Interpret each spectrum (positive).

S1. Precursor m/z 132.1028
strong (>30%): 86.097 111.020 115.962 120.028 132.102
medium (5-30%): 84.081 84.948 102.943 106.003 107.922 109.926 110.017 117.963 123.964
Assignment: Ion formula probably C6H14NO2+. A better scan would help confirm this. Much of the strong signal is not assigned to this ion. Retention 10.0 min.

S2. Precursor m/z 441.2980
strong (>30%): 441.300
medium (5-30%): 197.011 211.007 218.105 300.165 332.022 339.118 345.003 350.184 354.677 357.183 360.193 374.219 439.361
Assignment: Composition C26H42NaO4+; not identified further. This ion alone may not settle the call. Retention 10.0 min.

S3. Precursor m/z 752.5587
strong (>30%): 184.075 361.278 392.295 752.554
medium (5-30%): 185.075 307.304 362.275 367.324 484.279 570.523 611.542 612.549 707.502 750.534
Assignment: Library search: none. No formula scored well. Precursor loses C2H7N to 707.502, C2H8NO4P to 611.542. Retention 10.1 min.

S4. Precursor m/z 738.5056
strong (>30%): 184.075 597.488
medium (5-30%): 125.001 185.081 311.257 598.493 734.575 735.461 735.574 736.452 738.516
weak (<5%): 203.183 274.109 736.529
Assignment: Composition C41H73NO8P+; not identified further. Retention 10.1 min.

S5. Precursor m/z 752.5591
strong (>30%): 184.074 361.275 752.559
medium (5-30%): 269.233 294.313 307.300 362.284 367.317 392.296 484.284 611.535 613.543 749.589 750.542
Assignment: Ion formula probably C43H79NO7P+. Class: Glycerophospholipids. Retention 10.1 min.
Peak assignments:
752.559: precursor
484.284: C25H43NO6P+
392.296: C27H38NO+
361.275: C23H37O3+
307.300: C21H39O+
184.074: C5H15NO4P+

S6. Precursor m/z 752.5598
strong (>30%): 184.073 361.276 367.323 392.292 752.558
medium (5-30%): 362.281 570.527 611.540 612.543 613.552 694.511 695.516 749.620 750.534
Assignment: Ion formula probably C43H79NO7P+. Class: Glycerophospholipids. Retention 10.1 min.
Peak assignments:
752.558: precursor
611.540: C41H71O3+
570.527: C38H68NO2+
392.292: C20H43NO4P+
367.323: C23H43O3+
361.276: C23H37O3+
184.073: C5H15NO4P+

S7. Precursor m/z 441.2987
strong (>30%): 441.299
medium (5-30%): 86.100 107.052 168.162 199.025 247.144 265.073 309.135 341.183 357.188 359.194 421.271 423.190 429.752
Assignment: Composition C26H42NaO4+; not identified further. This ion alone may not settle the call. Much of the strong signal is not assigned to this ion. Retention 10.1 min.

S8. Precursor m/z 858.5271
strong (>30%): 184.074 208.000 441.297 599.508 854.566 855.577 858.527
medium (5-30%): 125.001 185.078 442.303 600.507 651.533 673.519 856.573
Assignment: Tentatively the lipid PS 42:9 (C48H76NO10P, [M+H]+). Retention 10.2 min.
Peak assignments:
858.527: precursor
651.533: C43H71O4+
441.297: C21H46O7P+
208.000: C5H7NO6P+
184.074: C5H15NO4P+
125.001: C2H6O4P+

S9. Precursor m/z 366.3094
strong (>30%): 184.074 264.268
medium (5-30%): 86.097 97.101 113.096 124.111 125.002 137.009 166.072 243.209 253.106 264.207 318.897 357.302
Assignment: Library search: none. No formula scored well. By mass alone: 113.096 C7H13O+, 97.101 C7H13+, 86.097 C5H12N+. Retention 10.2 min.

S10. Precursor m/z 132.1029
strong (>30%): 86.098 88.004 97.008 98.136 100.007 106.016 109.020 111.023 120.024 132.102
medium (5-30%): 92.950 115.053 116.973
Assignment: Composition C6H14NO2+; not identified further. Much of the strong signal is not assigned to this ion. Retention 10.2 min.

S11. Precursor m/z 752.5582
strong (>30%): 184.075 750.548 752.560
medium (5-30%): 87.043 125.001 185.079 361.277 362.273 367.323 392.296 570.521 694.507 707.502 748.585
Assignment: Ion formula probably C43H79NO7P+. Class: Glycerophospholipids. Retention 10.4 min.
Peak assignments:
752.560: precursor
707.502: C41H72O7P+ (loss of C2H7N)
392.296: C27H38NO+
361.277: C26H35N+•
184.075: C12H10NO+
125.001: C2H6O4P+
87.043: C4H7O2+

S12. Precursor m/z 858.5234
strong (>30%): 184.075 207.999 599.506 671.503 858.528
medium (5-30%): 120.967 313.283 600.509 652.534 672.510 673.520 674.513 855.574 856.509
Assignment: Ion formula probably C46H78NNaO10P+. Class: Glycerophospholipids. A better scan would help confirm this. Retention 10.4 min.
Peak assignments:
858.528: precursor
599.506: C39H67O4+
207.999: C3H8NNaO6P+

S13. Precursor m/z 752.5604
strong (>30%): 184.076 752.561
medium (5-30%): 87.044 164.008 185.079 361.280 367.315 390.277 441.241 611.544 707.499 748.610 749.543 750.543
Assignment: Ion formula probably C43H79NO7P+. Class: Glycerophospholipids. Retention 10.4 min.
Peak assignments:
752.561: precursor
611.544: C41H71O3+
441.241: C23H38O6P+
390.277: C20H41NO4P+
184.076: C12H10NO+
87.044: C4H7O2+

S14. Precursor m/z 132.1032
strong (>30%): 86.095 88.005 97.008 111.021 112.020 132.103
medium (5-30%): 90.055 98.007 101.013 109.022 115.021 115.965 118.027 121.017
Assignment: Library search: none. No formula scored well. Precursor loses C3H6 to 90.055. By mass alone: 90.055 C3H8NO2+. Retention 10.4 min.

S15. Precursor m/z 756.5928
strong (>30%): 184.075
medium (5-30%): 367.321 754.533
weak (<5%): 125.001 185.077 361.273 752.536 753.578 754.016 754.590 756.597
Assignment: Ion formula probably C43H83NO7P+. Retention 10.4 min.

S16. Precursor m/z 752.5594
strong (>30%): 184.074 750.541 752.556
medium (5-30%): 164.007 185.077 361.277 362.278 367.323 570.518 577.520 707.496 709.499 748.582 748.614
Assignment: Ion formula probably C43H79NO7P+. Class: Glycerophospholipids. Retention 10.4 min.
Peak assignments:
752.556: precursor
577.520: C37H69O4+
367.323: C23H43O3+
361.277: C26H35N+•
184.074: C5H15NO4P+

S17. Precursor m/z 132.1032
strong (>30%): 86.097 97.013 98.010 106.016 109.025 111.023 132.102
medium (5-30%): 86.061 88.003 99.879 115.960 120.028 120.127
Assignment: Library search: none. No formula scored well. Precursor loses CH2O2 to 86.097, C2H6O to 86.061. By mass alone: 86.097 C5H12N+, 86.061 C4H8NO+. Often a marker: 86.097 (leucine or isoleucine immonium); isomers are possible. Retention 10.4 min.

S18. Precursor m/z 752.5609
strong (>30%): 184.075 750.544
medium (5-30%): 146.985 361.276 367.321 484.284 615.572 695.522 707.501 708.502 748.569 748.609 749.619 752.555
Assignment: Ion C43H79NO7P+, likely [M+H]+ of C43H78NO7P; structure open. Class: Glycerophospholipids. Retention 10.4 min.
Peak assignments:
752.555: precursor
707.501: C41H72O7P+ (loss of C2H7N)
615.572: C41H75O3+
484.284: C25H43NO6P+
367.321: C23H43O3+
361.276: C23H37O3+
184.075: C5H15NO4P+
146.985: C4H4O4P+

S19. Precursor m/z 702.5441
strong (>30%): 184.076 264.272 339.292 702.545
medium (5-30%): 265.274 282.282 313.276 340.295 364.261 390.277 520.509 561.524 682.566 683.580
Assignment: Ion formula probably C39H77NO7P+. Class: Glycerophospholipids. Retention 10.5 min.
Peak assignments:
702.545: precursor
561.524: C37H69O3+
520.509: C34H66NO2+
390.277: C20H41NO4P+
364.261: C18H39NO4P+
339.292: C21H39O3+
313.276: C19H37O3+
184.076: C12H10NO+

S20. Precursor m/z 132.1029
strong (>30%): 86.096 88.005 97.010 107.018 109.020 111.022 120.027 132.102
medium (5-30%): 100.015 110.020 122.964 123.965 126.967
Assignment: Composition C6H14NO2+; not identified further. Much of the strong signal is not assigned to this ion. Retention 10.5 min.

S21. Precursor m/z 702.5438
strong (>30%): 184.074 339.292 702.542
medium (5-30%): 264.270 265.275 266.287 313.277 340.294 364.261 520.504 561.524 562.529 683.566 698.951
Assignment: Ion formula probably C39H77NO7P+. Class: Glycerophospholipids. Retention 10.5 min.
Peak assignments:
702.542: precursor
561.524: C37H69O3+
364.261: C18H39NO4P+
339.292: C21H39O3+
313.277: C22H35N+•
264.270: C18H34N+
184.074: C5H15NO4P+

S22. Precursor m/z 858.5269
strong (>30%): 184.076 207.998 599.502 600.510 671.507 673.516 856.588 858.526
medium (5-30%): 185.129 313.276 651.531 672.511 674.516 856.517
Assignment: Likely the lipid PS 40:6 (C46H78NO10P, [M+Na]+). Retention 10.5 min.
Peak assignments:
858.526: precursor
313.276: C22H35N+•
207.998: C3H8NNaO6P+
184.076: C12H10NO+

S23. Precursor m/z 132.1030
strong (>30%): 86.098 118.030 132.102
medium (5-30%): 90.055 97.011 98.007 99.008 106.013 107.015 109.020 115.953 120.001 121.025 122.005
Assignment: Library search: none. No formula scored well. Precursor loses CH2O2 to 86.098. By mass alone: 90.055 C3H8NO2+. Retention 10.6 min.

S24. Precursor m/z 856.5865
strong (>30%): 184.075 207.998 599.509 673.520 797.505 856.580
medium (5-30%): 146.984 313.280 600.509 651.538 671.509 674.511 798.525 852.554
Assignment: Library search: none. No formula scored well. Retention 10.6 min.

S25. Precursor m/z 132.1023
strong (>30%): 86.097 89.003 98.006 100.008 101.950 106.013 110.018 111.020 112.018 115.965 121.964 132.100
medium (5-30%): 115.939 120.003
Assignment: Ion C6H14NO2+, likely [M+H]+ of C6H13NO2; structure open. Much of the strong signal is not assigned to this ion. Retention 10.6 min.

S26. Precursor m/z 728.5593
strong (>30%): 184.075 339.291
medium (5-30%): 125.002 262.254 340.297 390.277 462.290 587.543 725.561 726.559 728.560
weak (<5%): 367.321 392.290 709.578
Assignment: Composition C41H79NO7P+; not identified further. Retention 10.6 min.

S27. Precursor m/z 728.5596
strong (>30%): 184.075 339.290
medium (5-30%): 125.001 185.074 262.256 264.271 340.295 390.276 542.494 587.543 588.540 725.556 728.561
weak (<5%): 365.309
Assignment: Composition C41H79NO7P+; not identified further. Retention 10.7 min.

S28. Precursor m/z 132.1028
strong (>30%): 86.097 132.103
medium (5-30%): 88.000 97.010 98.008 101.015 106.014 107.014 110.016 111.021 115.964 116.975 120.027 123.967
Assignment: Ion C6H14NO2+, likely [M+H]+ of C6H13NO2; structure open. A better scan would help confirm this. Retention 10.7 min.
Peak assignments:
132.103: precursor
86.097: C5H12N+ (loss of CH2O2)
Ranked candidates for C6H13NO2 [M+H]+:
Leucine, CC(C)CC(N)C(=O)O 0.24
Isoleucine, CCC(C)C(N)C(=O)O 0.10
none of these 0.66

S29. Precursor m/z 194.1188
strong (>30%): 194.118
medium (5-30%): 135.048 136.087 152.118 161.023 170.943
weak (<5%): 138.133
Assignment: Ion formula probably C11H16NO2+. A better scan would help confirm this. Retention 10.7 min.

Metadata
Source: Mus musculus
Acquired on: Bruker impact HD (Q-TOF)
Time: embryonic day 17.5
Material: maternal brain
Data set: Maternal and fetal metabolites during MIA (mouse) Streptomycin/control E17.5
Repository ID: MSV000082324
